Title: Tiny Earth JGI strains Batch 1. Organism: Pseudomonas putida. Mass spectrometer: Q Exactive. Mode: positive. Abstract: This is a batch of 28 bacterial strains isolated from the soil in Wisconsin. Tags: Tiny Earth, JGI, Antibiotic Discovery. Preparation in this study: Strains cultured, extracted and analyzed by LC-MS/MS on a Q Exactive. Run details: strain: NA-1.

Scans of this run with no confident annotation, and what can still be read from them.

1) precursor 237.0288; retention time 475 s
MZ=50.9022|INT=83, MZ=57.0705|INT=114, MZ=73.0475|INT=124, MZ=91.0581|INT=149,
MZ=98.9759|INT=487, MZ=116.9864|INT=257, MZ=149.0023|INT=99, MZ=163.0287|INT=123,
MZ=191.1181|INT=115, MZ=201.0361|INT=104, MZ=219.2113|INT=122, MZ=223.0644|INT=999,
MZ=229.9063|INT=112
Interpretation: Reads as siloxane background ion. Confidence 0.95.

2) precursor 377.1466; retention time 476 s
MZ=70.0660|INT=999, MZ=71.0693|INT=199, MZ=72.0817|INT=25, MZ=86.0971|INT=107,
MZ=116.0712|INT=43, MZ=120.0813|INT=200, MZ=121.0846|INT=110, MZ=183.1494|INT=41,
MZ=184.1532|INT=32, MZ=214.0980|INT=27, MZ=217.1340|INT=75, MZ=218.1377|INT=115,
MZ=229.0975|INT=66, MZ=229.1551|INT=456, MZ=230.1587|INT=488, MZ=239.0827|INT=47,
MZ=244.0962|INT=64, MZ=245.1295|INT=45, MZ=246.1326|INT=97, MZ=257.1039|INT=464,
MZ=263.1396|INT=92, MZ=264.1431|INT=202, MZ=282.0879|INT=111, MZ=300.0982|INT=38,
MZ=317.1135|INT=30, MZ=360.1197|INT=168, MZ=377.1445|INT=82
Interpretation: [M+H]+ of C17H20N4O6; a weak lead is Riboflavin, Cc1cc2nc3c(=O)[nH]c(=O)nc-3n(CC(O)C(O)C(O)CO)c2cc1C or something close to it. Confidence 0.58.
Peaks: 70.0660 C4H8N+; 86.0971 C5H12N+; 116.0712 C5H10NO2+; 120.0813 C8H10N+; 217.1340 C13H17N2O+; 229.0975 C13H13N2O2+; 239.0827 C14H11N2O2+; 245.1295 C14H17N2O2+; 263.1396 C14H19N2O3+; 282.0879 C15H12N3O3+ (C2H9NO3 lost); 360.1197 C17H18N3O6+ (NH3 lost); 377.1445 C17H21N4O6+ precursor
Structure candidates for C17H20N4O6 [M+H]+, most likely first: Riboflavin, Cc1cc2nc3c(=O)[nH]c(=O)nc-3n(CC(O)C(O)C(O)CO)c2cc1C 45%; Cc1cc(CC(O)C(O)C(O)CO)c2nc3[nH]c(=O)[nH]c(=O)c3nc2c1C 4%; none of these 51%

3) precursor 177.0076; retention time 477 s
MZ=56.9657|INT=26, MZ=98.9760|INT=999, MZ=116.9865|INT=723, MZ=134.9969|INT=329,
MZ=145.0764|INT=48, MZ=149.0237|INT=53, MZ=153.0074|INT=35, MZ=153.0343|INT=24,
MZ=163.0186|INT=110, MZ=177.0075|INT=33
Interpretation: Likely calcium adduct ion: CaC4H9O5+. Confidence 0.91.

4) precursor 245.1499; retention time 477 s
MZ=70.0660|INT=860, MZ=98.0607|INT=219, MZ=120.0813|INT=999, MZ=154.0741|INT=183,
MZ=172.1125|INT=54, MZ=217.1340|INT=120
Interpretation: Ion formula probably C11H21N2O4+. Likely class: Carboxylic acids and derivatives. This scan alone may not settle the call. Confidence 0.67.
Peaks: 70.0660 C4H8N+; 98.0607 C5H8NO+; 120.0813 C8H10N+; 154.0741 C7H10N2O2+•

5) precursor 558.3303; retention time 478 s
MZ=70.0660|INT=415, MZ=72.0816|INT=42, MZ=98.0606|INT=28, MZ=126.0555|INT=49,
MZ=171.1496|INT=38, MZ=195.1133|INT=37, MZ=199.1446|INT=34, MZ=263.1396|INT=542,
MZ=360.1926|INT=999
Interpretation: [M+H]+ of C29H43N5O6; a weak lead is CC(C)C(N)C(=O)NC(C(=O)N1CCCC1C(=O)N1CCCC1C(=O)NC(Cc1ccccc1)C(=O)O)C(C)C or something close to it. Likely class: Polypeptides. Confidence 0.67.
Peaks: 70.0660 C4H8N+; 72.0816 C4H10N+; 126.0555 C6H8NO2+; 263.1396 C14H19N2O3+; 360.1926 C19H26N3O4+
Structure candidates for C29H43N5O6 [M+H]+, most likely first: CC(C)C(N)C(=O)NC(C(=O)N1CCCC1C(=O)N1CCCC1C(=O)NC(Cc1ccccc1)C(=O)O)C(C)C 67%; none of these 33%

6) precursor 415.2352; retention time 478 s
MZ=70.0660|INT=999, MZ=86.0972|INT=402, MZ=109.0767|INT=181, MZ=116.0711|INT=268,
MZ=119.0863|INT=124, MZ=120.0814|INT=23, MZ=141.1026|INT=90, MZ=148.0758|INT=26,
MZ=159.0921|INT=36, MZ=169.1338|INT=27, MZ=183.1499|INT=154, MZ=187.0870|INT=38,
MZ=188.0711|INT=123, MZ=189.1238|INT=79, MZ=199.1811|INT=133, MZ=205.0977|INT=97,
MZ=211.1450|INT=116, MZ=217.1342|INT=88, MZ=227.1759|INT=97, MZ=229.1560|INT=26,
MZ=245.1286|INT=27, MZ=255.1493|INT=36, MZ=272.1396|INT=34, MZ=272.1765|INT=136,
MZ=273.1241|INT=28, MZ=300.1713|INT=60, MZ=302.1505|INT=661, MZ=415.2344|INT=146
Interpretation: [M+H]+ of C22H30N4O4; a weak lead is CCC(C)C(N)C(=O)N1CCCC1C(=O)NC(Cc1c[nH]c2ccccc12)C(=O)O or something close to it. Likely class: Carboxylic acids and derivatives. Confidence 0.51.
Peaks: 70.0660 C4H8N+; 86.0972 C5H12N+; 109.0767 C6H9N2+; 116.0711 C5H10NO2+; 119.0863 C9H11+; 141.1026 C7H13N2O+; 183.1499 C10H19N2O+; 188.0711 C11H10NO2+; 189.1238 C8H17N2O3+; 199.1811 C11H23N2O+; 205.0977 C11H13N2O2+; 211.1450 C11H19N2O2+; 217.1342 C13H17N2O+; 227.1759 C12H23N2O2+; 272.1765 C16H22N3O+; 300.1713 C17H22N3O2+; 302.1505 C16H20N3O3+; 415.2344 C22H31N4O4+ precursor
Structure candidates for C22H30N4O4 [M+H]+, most likely first: CC(C)CC(N)C(=O)N1CCCC1C(=O)NC(Cc1c[nH]c2ccccc12)C(=O)O 17%; CCC(C)C(N)C(=O)N1CCCC1C(=O)NC(Cc1c[nH]c2ccccc12)C(=O)O 6%; none of these 77%

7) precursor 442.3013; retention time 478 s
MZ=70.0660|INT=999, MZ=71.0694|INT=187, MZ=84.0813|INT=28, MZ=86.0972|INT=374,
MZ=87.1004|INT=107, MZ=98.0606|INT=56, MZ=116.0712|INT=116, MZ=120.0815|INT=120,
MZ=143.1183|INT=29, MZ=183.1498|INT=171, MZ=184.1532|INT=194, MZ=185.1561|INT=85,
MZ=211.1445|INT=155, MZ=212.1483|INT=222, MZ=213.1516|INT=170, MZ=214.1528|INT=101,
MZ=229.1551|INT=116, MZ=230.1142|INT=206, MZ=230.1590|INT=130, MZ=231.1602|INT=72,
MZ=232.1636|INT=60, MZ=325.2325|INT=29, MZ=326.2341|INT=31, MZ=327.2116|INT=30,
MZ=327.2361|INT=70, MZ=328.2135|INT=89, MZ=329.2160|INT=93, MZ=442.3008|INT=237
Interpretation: Small ions: 120.0815 C8H10N+, 116.0712 C5H10NO2+, 98.0606 C5H8NO+, 86.0972 C5H12N+. Commonly read as 86.0972 (leucine or isoleucine immonium), though other structures fit.

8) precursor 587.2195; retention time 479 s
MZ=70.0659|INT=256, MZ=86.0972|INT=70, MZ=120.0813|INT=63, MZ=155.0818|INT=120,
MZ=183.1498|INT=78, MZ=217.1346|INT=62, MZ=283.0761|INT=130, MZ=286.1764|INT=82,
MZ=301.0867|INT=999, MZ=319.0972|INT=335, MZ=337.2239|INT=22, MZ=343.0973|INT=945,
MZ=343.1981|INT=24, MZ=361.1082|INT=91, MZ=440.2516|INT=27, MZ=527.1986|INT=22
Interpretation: Small ions: 155.0818 C7H11N2O2+, 120.0813 C8H10N+, 86.0972 C5H12N+, 70.0659 C4H8N+. Commonly read as 70.0659 (proline immonium), though other structures fit.

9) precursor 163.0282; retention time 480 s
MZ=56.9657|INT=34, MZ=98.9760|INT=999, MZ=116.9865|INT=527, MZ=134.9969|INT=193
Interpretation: Reads as inorganic or metal-containing ion. Confidence 0.80.

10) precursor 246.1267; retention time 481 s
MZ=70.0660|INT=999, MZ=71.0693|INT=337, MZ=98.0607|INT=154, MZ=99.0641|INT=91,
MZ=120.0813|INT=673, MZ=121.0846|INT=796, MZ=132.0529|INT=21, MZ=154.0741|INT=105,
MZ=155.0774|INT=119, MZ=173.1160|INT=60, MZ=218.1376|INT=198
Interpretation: Small ions: 120.0813 C8H10N+, 98.0607 C5H8NO+. Commonly read as 120.0813 (phenylalanine immonium), though other structures fit.

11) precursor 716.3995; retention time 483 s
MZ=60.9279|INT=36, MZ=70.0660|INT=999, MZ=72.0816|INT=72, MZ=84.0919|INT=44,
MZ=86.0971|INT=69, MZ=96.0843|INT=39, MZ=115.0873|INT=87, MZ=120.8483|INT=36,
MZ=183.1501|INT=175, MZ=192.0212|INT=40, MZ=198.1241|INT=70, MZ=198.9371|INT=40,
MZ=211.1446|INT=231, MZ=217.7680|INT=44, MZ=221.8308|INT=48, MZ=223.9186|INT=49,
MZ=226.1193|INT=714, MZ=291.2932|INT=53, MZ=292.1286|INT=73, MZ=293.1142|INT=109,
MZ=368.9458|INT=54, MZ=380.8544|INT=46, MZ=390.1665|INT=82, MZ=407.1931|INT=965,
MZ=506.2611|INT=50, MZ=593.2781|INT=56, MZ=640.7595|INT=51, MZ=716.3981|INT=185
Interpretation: Ion C35H54N7O9+, likely [M+H]+ of C35H53N7O9; structure open. This scan alone may not settle the call. Confidence 0.77.
Peaks: 70.0660 C4H8N+; 72.0816 C4H10N+; 86.0971 C5H12N+; 115.0873 C5H11N2O+; 183.1501 C10H19N2O+; 198.1241 C9H16N3O2+; 211.1446 C11H19N2O2+; 226.1193 C10H16N3O3+; 293.1142 C14H17N2O5+; 716.3981 C35H54N7O9+ precursor

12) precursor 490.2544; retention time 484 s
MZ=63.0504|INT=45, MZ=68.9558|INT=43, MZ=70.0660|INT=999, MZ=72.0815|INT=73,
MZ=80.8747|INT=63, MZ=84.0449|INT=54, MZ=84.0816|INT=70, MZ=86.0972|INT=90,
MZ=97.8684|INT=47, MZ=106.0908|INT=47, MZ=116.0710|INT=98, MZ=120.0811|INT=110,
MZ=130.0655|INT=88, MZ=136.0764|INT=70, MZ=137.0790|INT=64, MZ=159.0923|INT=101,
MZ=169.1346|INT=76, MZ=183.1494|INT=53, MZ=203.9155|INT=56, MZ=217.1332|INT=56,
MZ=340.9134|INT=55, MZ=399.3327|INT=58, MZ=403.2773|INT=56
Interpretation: Small ions: 169.1346 C9H17N2O+, 159.0923 C10H11N2+, 136.0764 C8H10NO+, 130.0655 C9H8N+, 120.0811 C8H10N+, 116.0710 C5H10NO2+, 86.0972 C5H12N+, 84.0816 C5H10N+, 84.0449 C4H6NO+, 72.0815 C4H10N+.

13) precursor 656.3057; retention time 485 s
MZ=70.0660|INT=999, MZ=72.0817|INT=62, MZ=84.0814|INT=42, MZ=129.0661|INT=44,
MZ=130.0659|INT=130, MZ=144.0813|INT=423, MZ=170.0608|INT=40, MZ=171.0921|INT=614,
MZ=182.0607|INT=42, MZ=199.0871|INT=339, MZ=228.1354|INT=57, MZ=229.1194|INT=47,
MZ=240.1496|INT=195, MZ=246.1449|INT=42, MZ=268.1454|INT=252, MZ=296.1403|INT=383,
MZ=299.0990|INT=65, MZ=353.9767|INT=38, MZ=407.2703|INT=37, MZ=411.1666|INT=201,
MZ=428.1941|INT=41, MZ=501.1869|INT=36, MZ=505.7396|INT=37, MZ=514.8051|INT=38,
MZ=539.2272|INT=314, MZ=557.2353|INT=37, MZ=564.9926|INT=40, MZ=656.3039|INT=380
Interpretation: Ion C31H42N7O9+, likely [M+H]+ of C31H41N7O9; structure open. Confidence 0.85.
Peaks: 70.0660 C4H8N+; 72.0817 C4H10N+; 84.0814 C5H10N+; 129.0661 C5H9N2O2+; 130.0659 C9H8N+; 144.0813 C10H10N+; 171.0921 C11H11N2+; 182.0607 C12H8NO+; 199.0871 C12H11N2O+; 228.1354 C10H18N3O3+; 229.1194 C10H17N2O4+; 268.1454 C16H18N3O+; 296.1403 C17H18N3O2+; 411.1666 C20H27O9+; 539.2272 C26H31N6O7+; 656.3039 C31H42N7O9+ precursor
Structure candidates for C31H41N7O9 [M+H]+, most likely first: CC(C)C(NC(=O)C(CCC(N)=O)NC(=O)C(CC(=O)O)NC(=O)C1Cc2c([nH]c3ccccc23)CN1C(=O)C1CCCN1)C(=O)O (in silico) 11%; none of these 89%

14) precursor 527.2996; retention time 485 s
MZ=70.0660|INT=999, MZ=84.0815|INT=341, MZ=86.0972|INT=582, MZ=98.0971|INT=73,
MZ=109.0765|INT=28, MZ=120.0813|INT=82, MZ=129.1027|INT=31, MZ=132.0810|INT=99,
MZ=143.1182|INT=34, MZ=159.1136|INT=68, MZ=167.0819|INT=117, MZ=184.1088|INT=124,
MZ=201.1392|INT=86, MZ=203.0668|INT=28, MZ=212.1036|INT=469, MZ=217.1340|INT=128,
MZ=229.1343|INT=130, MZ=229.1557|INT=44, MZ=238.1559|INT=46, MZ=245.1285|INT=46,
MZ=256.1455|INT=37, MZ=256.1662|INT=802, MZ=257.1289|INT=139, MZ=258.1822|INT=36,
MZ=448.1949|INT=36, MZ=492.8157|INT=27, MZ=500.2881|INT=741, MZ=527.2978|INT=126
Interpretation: Ion formula probably C27H39N6O5+. Another ion of the same compound would help confirm this. Confidence 0.64.
Peaks: 70.0660 C4H8N+; 84.0815 C5H10N+; 86.0972 C5H12N+; 98.0971 C6H12N+; 120.0813 C8H10N+; 132.0810 C9H10N+; 159.1136 C7H15N2O2+; 167.0819 C8H11N2O2+; 184.1088 C8H14N3O2+; 201.1392 C13H17N2+; 212.1036 C9H14N3O3+; 217.1340 C13H17N2O+; 229.1343 C14H17N2O+; 229.1557 C11H21N2O3+; 238.1559 C12H20N3O2+; 256.1662 C12H22N3O3+; 257.1289 C15H17N2O2+; 500.2881 C26H38N5O5+ (HCN lost); 527.2978 C27H39N6O5+ precursor

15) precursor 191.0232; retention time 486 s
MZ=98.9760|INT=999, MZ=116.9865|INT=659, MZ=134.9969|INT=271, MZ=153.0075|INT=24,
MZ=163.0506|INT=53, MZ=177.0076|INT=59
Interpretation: Likely calcium adduct ion: CaC5H11O5+. Confidence 0.88.

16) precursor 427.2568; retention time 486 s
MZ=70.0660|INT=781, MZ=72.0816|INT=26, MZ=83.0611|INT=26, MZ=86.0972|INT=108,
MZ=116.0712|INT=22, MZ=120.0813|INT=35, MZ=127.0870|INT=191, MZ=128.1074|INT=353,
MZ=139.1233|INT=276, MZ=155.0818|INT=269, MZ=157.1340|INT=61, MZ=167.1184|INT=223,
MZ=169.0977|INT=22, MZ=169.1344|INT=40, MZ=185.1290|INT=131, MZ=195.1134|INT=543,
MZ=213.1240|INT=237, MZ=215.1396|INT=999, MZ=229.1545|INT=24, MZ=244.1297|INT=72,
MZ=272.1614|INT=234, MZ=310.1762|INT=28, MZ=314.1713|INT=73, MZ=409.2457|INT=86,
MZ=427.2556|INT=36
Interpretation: Ion C20H35N4O6+, likely [M+H]+ of C20H34N4O6; structure open. Likely class: Polypeptides. Confidence 0.88.
Peaks: 70.0660 C4H8N+; 86.0972 C5H12N+; 127.0870 C6H11N2O+; 128.1074 C7H14NO+; 139.1233 C8H15N2+; 155.0818 C7H11N2O2+; 157.1340 C8H17N2O+; 167.1184 C9H15N2O+; 169.1344 C9H17N2O+; 185.1290 C9H17N2O2+; 195.1134 C10H15N2O2+; 213.1240 C10H17N2O3+; 215.1396 C10H19N2O3+; 244.1297 C10H18N3O4+; 272.1614 C12H22N3O4+; 409.2457 C20H33N4O5+ (H2O lost); 427.2556 C20H35N4O6+ precursor
Structure candidates for C20H34N4O6 [M+H]+, most likely first: CC(=O)NC(CC(C)C)C(=O)NCC(=O)N1CCCC1C(=O)NC(C(=O)O)C(C)C (in silico) 12%; none of these 88%

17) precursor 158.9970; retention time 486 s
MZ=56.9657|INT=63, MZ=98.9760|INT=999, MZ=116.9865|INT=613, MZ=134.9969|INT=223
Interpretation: Reads as inorganic or metal-containing ion. Confidence 0.80.

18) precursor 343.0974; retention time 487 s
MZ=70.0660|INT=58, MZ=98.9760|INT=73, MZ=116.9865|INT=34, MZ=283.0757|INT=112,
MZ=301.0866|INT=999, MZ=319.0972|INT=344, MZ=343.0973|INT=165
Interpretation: Candidate ion formulas, none certain: C22H15O4+ (65% of fragment height). If C22H15O4+: main product ions: 301.0866 C20H13O3+, 283.0757 C20H11O2+. Precursor loses C2H2O to 301.0866, C2H4O2 to 283.0757.

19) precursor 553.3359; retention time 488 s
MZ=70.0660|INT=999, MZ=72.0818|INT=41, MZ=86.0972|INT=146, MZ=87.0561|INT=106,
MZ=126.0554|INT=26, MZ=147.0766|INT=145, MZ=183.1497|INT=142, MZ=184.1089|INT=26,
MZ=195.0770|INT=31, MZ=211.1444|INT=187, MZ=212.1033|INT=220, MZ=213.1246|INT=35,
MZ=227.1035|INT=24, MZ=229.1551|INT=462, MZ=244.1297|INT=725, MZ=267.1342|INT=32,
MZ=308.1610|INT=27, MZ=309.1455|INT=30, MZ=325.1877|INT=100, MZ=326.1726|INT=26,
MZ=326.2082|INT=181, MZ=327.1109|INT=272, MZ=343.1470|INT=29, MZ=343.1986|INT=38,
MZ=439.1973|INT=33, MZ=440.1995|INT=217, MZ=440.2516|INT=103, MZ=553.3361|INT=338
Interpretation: Ion C26H45N6O7+, likely [M+H]+ of C26H44N6O7; structure open. Confidence 0.79.
Peaks: 70.0660 C4H8N+; 72.0818 C4H10N+; 86.0972 C5H12N+; 87.0561 C3H7N2O+; 147.0766 C5H11N2O3+; 183.1497 C10H19N2O+; 211.1444 C11H19N2O2+; 212.1033 C9H14N3O3+; 229.1551 C11H21N2O3+; 244.1297 C10H18N3O4+; 325.1877 C15H25N4O4+; 326.2082 C16H28N3O4+; 440.2516 C20H34N5O6+; 553.3361 C26H45N6O7+ precursor
Structure candidates for C26H44N6O7 [M+H]+, most likely first: CC(C)CC(N)C(=O)N1CCCC1C(=O)NC(C(=O)N1CCCC1C(=O)NC(CCC(N)=O)C(=O)O)C(C)C 20%; none of these 80%
